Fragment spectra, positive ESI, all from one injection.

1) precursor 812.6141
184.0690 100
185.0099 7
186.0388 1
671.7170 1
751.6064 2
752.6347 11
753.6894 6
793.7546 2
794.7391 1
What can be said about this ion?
Composition C46H87NO8P+; not identified further. This scan alone may not settle the call. RT 1273 s.

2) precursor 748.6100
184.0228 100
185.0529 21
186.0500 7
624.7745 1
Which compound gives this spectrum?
Ion formula probably C42H85NO7P+. The selected precursor is its M+2 isotope peak. RT 1299 s.

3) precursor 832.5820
96.1275 1
146.9819 40 C2H5NaO4P+
232.2149 1
334.0512 1
341.3056 6 C21H41O3+
469.2695 2
489.2360 6 C25H39NaO6P+
498.0845 1
506.3625 2
627.5349 14
649.5173 100
685.4965 1
773.5103 16 C43H75NaO8P+
832.5808 3 C46H84NNaO8P+ (precursor)
What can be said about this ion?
Tentatively the lipid PC 38:4 (C46H84NO8P, [M+Na]+). RT 1248 s.

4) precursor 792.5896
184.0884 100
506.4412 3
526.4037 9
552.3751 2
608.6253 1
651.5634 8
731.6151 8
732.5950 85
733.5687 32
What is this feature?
Likely the lipid PC 38:4 (C46H84NO8P, [M+H-H2O]+). RT 1203 s.

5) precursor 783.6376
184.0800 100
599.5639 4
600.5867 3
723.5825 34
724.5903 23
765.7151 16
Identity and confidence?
Ion formula probably C45H88N2O6P+. RT 1254 s.

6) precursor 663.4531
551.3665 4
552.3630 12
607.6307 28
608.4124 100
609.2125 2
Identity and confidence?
[M+H]+ of C42H63O4P, probably Tris(2,4-di-tert-butylphenyl)phosphate, CC(C)(C)c1ccc(OP(=O)(Oc2ccc(C(C)(C)C)cc2C(C)(C)C)Oc2ccc(C(C)(C)C)cc2C(C)(C)C)c(C(C)(C)C)c1. Likely class: Organic phosphoric acids and derivatives. This scan alone may not settle the call. RT 1274 s.
Ranked candidates for C42H63O4P [M+H]+: Tris(2,4-di-tert-butylphenyl)phosphate, CC(C)(C)c1ccc(OP(=O)(Oc2ccc(C(C)(C)C)cc2C(C)(C)C)Oc2ccc(C(C)(C)C)cc2C(C)(C)C)c(C(C)(C)C)c1 (0.78); not listed (0.22)

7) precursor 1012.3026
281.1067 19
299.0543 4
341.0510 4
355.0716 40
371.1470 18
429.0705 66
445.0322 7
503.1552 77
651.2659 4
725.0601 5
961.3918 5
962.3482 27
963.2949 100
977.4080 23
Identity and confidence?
Reads as siloxane background ion. This scan alone may not settle the call. RT 1299 s.

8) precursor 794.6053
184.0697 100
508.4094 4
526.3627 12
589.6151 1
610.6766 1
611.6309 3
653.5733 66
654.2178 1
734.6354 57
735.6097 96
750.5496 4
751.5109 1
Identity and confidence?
Composition C46H85NO7P+; not identified further. RT 1303 s.

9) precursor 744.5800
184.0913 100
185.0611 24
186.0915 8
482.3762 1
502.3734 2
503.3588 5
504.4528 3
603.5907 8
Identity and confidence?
Ion formula probably C42H81NO7P+. The selected precursor is its M+2 isotope peak. RT 1207 s.

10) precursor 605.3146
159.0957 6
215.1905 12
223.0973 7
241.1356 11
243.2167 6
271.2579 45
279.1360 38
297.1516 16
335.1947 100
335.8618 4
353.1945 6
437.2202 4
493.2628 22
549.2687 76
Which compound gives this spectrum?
Composition C33H51O6P2+; not identified further. This scan alone may not settle the call. RT 1228 s.

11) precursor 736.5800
124.9999 3
184.0736 100 C5H15NO4P+
185.0771 25
186.0779 10
What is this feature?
Tentatively the lipid PC O-32:0;O (C40H82NO8P, [M+H]+). RT 1220 s.

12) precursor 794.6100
184.0795 88
508.3608 1
611.5417 16 C41H71O3+
734.8489 8
735.5327 100 C43H76O7P+
Identity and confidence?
Ion formula probably C46H85NO7P+. This scan alone may not settle the call. RT 1207 s.

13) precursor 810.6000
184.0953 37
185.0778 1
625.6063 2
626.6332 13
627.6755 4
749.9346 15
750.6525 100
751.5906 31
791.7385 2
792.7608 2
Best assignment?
Composition C46H85NO8P+; not identified further. Some main peaks are unassigned, so the spectrum may be mixed. RT 1272 s.

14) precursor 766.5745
184.0645 100
264.3295 1
480.4859 2
526.4604 11 C35H60NO2+
586.7604 1
625.5708 18
706.7178 1
707.5923 1
Identity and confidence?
Likely the lipid PC 36:3 (C44H82NO8P, [M+H-H2O]+). RT 1195 s.

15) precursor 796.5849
184.0522 100
184.9582 1
186.1552 1
510.4005 2
526.4222 1
613.5668 1
655.5540 5
673.6127 2
736.4302 10
737.5446 7 C43H78O7P+
753.5204 11
796.5790 9 C45H83NO8P+ (precursor)
Best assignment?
Likely the lipid PE 40:4 (C45H82NO8P, [M+H]+). RT 1198 s.

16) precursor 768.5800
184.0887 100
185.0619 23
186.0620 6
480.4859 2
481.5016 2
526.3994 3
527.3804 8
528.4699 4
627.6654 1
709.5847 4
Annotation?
Ion formula probably C44H81NO7P+. The selected precursor is its M+2 isotope peak. RT 1189 s.

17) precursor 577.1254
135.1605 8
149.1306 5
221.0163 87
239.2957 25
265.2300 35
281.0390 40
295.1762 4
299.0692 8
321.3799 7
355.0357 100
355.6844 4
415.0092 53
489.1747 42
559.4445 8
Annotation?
Reads as siloxane background ion. This scan alone may not settle the call. RT 1237 s.

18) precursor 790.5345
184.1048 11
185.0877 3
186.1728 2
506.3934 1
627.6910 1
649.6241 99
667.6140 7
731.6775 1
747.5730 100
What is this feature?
Ion formula probably C43H78NNaO8P+. This scan alone may not settle the call. Some main peaks are unassigned, so the spectrum may be mixed. RT 1276 s.

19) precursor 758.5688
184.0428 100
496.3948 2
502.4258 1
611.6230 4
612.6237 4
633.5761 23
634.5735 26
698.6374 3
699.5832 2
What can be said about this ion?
Ion formula probably C42H81NO8P+. RT 1209 s.

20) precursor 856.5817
95.0853 1
146.9819 38 C2H5NaO4P+
469.2688 3
513.2380 5 C27H39NaO6P+
651.5352 19
673.5168 100
797.5109 12 C45H75NaO8P+
856.5828 2 C48H84NNaO8P+ (precursor)
Annotation?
Tentatively the lipid PC 40:6 (C48H84NO8P, [M+Na]+). RT 1224 s.

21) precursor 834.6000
146.9820 40 C2H5NaO4P+
184.0734 1
469.2690 1
491.2539 3
550.3281 1
629.5510 24
651.5324 100
775.5253 55 C43H77NaO8P+
834.5999 31 C46H86NNaO8P+ (precursor)
What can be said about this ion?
Ion formula probably C46H86NNaO8P+. RT 1287 s.

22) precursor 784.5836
184.0300 57
599.5150 2
600.5234 11
601.5339 5
723.7069 13
724.5417 100 C42H77O7P+•
725.5042 45
Annotation?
Ion formula probably C44H83NO8P+. RT 1226 s.

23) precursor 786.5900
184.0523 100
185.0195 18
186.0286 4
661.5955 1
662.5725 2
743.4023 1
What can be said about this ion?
Tentatively the lipid PC 36:3 (C44H82NO8P, [M+H]+). The selected precursor is its M+2 isotope peak. RT 1200 s.

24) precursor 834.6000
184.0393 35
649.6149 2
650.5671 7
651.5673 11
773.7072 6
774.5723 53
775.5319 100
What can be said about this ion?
Ion formula probably C48H85NO8P+. This scan alone may not settle the call. RT 1196 s.

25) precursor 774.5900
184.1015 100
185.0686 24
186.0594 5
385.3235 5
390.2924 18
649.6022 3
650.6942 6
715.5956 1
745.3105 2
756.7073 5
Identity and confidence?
Ion formula probably C46H80NO8+. This scan alone may not settle the call. Some main peaks are unassigned, so the spectrum may be mixed. RT 1205 s.

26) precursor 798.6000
184.0590 59
615.6329 3
739.5638 100 C43H80O7P+
Best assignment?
Ion formula probably C45H85NO8P+. This scan alone may not settle the call. RT 1238 s.

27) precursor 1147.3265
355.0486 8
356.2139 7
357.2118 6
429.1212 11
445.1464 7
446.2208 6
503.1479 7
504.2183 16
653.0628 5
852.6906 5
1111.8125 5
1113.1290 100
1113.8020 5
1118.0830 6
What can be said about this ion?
Ion formula probably C54H60NaO26+. Some main peaks are unassigned, so the spectrum may be mixed. RT 1292 s.

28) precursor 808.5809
95.0853 1
146.9819 91 C2H5NaO4P+
184.0735 6
263.2377 2
267.2682 1
465.2381 6 C23H39NaO6P+
469.2701 2
502.3322 2
506.3605 2
524.3118 1
603.5349 48
625.5166 100
749.5098 28 C41H75NaO8P+
808.5844 10 C44H84NNaO8P+ (precursor)
What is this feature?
Ion formula probably C44H84NNaO8P+. RT 1267 s.

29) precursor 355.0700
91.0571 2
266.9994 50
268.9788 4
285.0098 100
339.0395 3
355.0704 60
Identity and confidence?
Reads as siloxane background ion. RT 1236 s.

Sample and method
Sample origin: Homo sapiens
MS platform: LTQ Velos ETD
Material: blood plasma
Clinical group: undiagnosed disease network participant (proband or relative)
Method: LC-MS/MS lipidomics, positive mode
Title: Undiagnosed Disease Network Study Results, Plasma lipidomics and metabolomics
